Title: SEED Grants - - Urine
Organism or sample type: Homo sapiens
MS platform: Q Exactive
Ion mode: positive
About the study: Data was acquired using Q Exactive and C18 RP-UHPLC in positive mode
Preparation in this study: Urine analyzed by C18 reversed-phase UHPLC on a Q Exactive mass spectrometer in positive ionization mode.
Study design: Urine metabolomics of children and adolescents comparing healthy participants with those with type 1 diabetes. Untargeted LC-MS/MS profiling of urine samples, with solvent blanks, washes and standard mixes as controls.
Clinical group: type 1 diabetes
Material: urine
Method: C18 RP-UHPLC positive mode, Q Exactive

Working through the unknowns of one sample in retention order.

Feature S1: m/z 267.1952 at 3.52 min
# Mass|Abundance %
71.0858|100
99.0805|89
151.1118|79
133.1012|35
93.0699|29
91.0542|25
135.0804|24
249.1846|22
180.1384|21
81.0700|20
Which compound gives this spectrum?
A weak lead: FA 16:3;O, C16H26O3, [M+H]+.
Peak assignments: 71.0858 C5H11+; 81.0700 C6H9+; 91.0542 C7H7+; 93.0699 C7H9+; 99.0805 C6H11O+; 133.1012 C10H13+; 135.0804 C9H11O+; 151.1118 C10H15O+; 249.1846 C16H25O2+

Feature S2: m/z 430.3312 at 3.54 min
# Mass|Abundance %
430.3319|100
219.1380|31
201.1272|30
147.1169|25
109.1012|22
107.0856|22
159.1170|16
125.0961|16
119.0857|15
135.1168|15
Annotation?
Tentative composition C27H44NO3+.
Peak assignments: 107.0856 C8H11+; 109.1012 C8H13+; 119.0857 C9H11+; 125.0961 C8H13O+; 135.1168 C10H15+; 147.1169 C11H15+; 159.1170 C12H15+; 201.1272 C14H17O+; 219.1380 C14H19O2+; 430.3319 C27H44NO3+ precursor

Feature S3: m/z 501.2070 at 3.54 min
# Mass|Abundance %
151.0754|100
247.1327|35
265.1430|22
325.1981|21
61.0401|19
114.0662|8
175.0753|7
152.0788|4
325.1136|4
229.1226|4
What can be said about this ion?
Tentative formulas, best first: C22H33N2O11+ (88% of fragment height). Fragments with one fitting formula: 114.0662 C4H8N3O+.

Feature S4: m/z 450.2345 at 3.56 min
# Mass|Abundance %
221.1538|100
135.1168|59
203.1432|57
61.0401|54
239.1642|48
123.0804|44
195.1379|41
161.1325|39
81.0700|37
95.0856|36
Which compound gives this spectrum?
Tentative composition C20H36NO10+.
Peak assignments: 81.0700 C6H9+; 95.0856 C7H11+; 123.0804 C8H11O+; 135.1168 C10H15+; 161.1325 C12H17+; 195.1379 C12H19O2+; 203.1432 C14H19O+; 221.1538 C14H21O2+; 239.1642 C14H23O3+

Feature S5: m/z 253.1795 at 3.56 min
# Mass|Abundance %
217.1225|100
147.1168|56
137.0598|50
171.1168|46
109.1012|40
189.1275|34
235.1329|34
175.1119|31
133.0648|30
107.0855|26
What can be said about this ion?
Ion C15H25O3+, likely [M+H]+ of C15H24O3; structure open.
Peak assignments: 107.0855 C8H11+; 109.1012 C8H13+; 133.0648 C9H9O+; 137.0598 C8H9O2+; 147.1168 C11H15+; 171.1168 C13H15+; 175.1119 C12H15O+; 189.1275 C13H17O+

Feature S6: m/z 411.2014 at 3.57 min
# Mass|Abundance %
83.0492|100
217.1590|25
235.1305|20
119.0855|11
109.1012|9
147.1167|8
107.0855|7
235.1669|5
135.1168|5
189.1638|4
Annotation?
Tentative composition C21H31O8+.
Peak assignments: 83.0492 C5H7O+; 107.0855 C8H11+; 109.1012 C8H13+; 119.0855 C9H11+; 135.1168 C10H15+; 147.1167 C11H15+; 189.1638 C14H21+; 217.1590 C15H21O+

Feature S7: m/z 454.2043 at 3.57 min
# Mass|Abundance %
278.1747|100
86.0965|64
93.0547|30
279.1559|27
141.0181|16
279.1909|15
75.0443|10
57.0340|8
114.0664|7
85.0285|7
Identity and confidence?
Ion C22H32NO9+, likely [M+H]+ of C22H31NO9; structure open. Class: Organooxygen compounds.
Possible structures for C22H31NO9 [M+H]+ (probability): 9% O=C(O)C1OC(Oc2cc(CCCCC(=O)N3CCCCC3)ccc2O)C(O)C(O)C1O (in silico); 7% O=C(O)C1OC(Oc2ccc(CCCCC(=O)N3CCCCC3)cc2O)C(O)C(O)C1O (in silico); 84% other
Peak assignments: 57.0340 C3H5O+; 75.0443 C3H7O2+; 85.0285 C4H5O2+; 86.0965 C5H12N+; 93.0547 C3H9O3+; 141.0181 C6H5O4+; 278.1747 C16H24NO3+

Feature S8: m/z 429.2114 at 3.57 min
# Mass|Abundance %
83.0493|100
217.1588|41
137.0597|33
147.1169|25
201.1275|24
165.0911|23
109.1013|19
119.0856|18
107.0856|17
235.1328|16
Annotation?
Ion C21H33O9+, likely [M+H]+ of C21H32O9; structure open.
Peak assignments: 83.0493 C5H7O+; 107.0856 C8H11+; 109.1013 C8H13+; 119.0856 C9H11+; 137.0597 C8H9O2+; 147.1169 C11H15+; 165.0911 C10H13O2+; 201.1275 C14H17O+; 217.1588 C15H21O+; 235.1328 C14H19O3+

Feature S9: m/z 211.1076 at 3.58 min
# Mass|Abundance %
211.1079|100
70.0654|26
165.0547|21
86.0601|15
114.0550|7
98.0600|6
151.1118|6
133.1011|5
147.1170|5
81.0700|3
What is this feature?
Ion C10H15N2O3+, likely [M+H]+ of C10H14N2O3; structure open. Class: Carboxylic acids and derivatives.
Possible structures for C10H14N2O3 [M+H]+ (probability): 38% Cyclic-Pro-hyp, O=C1C2CC(O)CN2C(=O)C2CCCN12; 62% other
Peak assignments: 70.0654 C4H8N+; 81.0700 C6H9+; 86.0601 C4H8NO+; 98.0600 C5H8NO+; 114.0550 C5H8NO2+; 165.0547 C9H9O3+; 211.1079 C10H15N2O3+ precursor

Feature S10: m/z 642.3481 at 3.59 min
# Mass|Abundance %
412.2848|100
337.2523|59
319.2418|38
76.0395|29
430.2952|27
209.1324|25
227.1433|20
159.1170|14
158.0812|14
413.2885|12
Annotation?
Tentatively CC(CCC(=O)NCC(=O)O)C1CCC2C3C(O)CC4CC(OC5OC(C(=O)O)C(O)C(O)C5O)CCC4(C)C3CC(O)C12C or a related isomer (C32H51NO12, [M+H]+). Class: Steroids and steroid derivatives.
Possible structures for C32H51NO12 [M+H]+ (probability): 19% CC(CCC(=O)NCC(=O)O)C1CCC2C3C(O)CC4CC(OC5OC(C(=O)O)C(O)C(O)C5O)CCC4(C)C3CC(O)C12C; 4% CC(CCC(=O)NCC(=O)O)C1CCC2C3CCC4CC(OC5OC(C(=O)O)C(O)C(O)C5O)CC(O)C4(C)C3CC(O)C12C; 3% CC(CCC(=O)NCC(=O)O)C1CCC2C3C(O)CC4CC(O)CCC4(C)C3CC(OC3OC(C(=O)O)C(O)C(O)C3O)C12C (in silico); 74% other
Peak assignments: 76.0395 C2H6NO2+; 158.0812 C7H12NO3+; 159.1170 C12H15+; 209.1324 C16H17+; 227.1433 C16H19O+; 319.2418 C24H31+; 337.2523 C24H33O+; 412.2848 C26H38NO3+; 430.2952 C26H40NO4+

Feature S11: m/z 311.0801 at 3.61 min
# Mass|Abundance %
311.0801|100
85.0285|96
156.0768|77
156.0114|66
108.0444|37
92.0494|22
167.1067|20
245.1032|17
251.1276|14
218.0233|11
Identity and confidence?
[M+H]+ of C12H14N4O4S; best candidate, uncertain: Sulfadimethoxine, COc1cc(NS(=O)(=O)c2ccc(N)cc2)nc(OC)n1. Class: Benzene and substituted derivatives.
Possible structures for C12H14N4O4S [M+H]+ (probability): 59% Sulfadimethoxine, COc1cc(NS(=O)(=O)c2ccc(N)cc2)nc(OC)n1; 15% sulphamoprine, COc1cc(OC)nc(NS(=O)(=O)c2ccc(N)cc2)n1; 10% Sulfadoxine, COc1ncnc(NS(=O)(=O)c2ccc(N)cc2)c1OC; 16% other
Peak assignments: 85.0285 C4H5O2+; 92.0494 C6H6N+; 108.0444 C6H6NO+; 156.0114 C6H6NO2S+; 156.0768 C6H10N3O2+; 167.1067 C10H15O2+; 218.0233 C6H8N3O4S+; 245.1032 C12H13N4O2+; 311.0801 C12H15N4O4S+ precursor

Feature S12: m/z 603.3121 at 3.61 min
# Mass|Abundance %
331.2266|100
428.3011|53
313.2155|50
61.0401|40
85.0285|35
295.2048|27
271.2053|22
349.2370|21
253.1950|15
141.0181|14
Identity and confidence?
Tentative formulas, best first: C28H47N2O12+ (100% of fragment height). Fragments with one fitting formula: 85.0285 C4H5O2+.

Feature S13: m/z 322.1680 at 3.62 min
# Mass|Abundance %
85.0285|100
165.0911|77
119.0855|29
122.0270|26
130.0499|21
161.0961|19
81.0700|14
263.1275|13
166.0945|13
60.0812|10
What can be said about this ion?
Ion C14H28NO5S+, likely [M+H]+ of C14H27NO5S; structure open. Class: Carboxylic acids and derivatives. This scan alone may not settle the call.
Possible structures for C14H27NO5S [M+H]+ (probability): 18% CCCCCC(O)C(CCO)SCC(NC(C)=O)C(=O)O; 82% other
Peak assignments: 60.0812 C3H10N+; 81.0700 C6H9+; 85.0285 C4H5O2+; 119.0855 C9H11+; 122.0270 C3H8NO2S+; 130.0499 C5H8NO3+; 161.0961 C11H13O+; 165.0911 C10H13O2+

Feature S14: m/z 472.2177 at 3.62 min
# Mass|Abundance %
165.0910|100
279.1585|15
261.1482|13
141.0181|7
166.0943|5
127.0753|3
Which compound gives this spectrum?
Likely alpha-CEHC glucuronide, Cc1c(C)c2c(c(C)c1OC1OC(C(=O)O)C(O)C(O)C1O)CCC(C)(CCC(=O)O)O2 or a close isomer (C22H30O10, [M+NH4]+). Class: Organooxygen compounds.
Possible structures for C22H30O10 [M+NH4]+ (probability): 36% alpha-CEHC glucuronide, Cc1c(C)c2c(c(C)c1OC1OC(C(=O)O)C(O)C(O)C1O)CCC(C)(CCC(=O)O)O2; 64% other
Peak assignments: 141.0181 C6H5O4+; 165.0910 C10H13O2+; 261.1482 C16H21O3+; 279.1585 C16H23O4+

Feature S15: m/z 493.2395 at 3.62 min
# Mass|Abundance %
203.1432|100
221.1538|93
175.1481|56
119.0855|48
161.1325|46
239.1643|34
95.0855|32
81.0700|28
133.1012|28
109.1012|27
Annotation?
Tentative formulas, best first: C21H37N2O11+ (100% of fragment height). Fragments with one fitting formula: 161.1325 C12H17+, 133.1012 C10H13+, 119.0855 C9H11+, 109.1012 C8H13+, 95.0855 C7H11+, 81.0700 C6H9+.
